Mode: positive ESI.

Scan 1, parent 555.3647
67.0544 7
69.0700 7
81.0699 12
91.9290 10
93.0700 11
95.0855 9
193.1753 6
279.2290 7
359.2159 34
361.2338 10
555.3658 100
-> By mass alone: 95.0855 C7H11+, 93.0700 C7H9+, 81.0699 C6H9+, 69.0700 C5H9+, 67.0544 C5H7+. Formula: undetermined. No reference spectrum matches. It comes off at 543 s.

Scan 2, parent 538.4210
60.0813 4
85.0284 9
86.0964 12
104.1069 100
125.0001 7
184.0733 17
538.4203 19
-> C28H61NO6P+; most likely C28H60NO6P as [M+H]+. No structure assigned. (p = 0.87). It comes off at 545 s.
Peak assignments: 538.4203 precursor | 184.0733 C5H15NO4P+ | 125.0001 C2H6O4P+ | 104.1069 C5H14NO+ | 86.0964 C5H12N+ | 85.0284 C4H5O2+ | 60.0813 C3H10N+

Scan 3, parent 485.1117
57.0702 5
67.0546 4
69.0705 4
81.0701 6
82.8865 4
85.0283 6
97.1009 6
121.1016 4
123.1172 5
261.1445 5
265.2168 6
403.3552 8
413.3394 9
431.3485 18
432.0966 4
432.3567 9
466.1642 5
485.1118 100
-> Ion formula C23H21F3N2NaO3S+; adduct and structure open. Another ion of the same compound would help confirm this. It comes off at 544 s.

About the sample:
Source: Homo sapiens
Instrument: Q Exactive
Preparation in this study: 80% ethanol extraction of NIST SRM 1950 serum; UHPLC on Phenomenex Luna 1.6 um C18 Polar column coupled to Q Exactive Orbitrap.
This injection: material: serum (NIST SRM 1950); dose: dilution factor 1; method: C18 Polar column, Q Exactive, LC-MS/MS; extract: 80% ethanol
Study: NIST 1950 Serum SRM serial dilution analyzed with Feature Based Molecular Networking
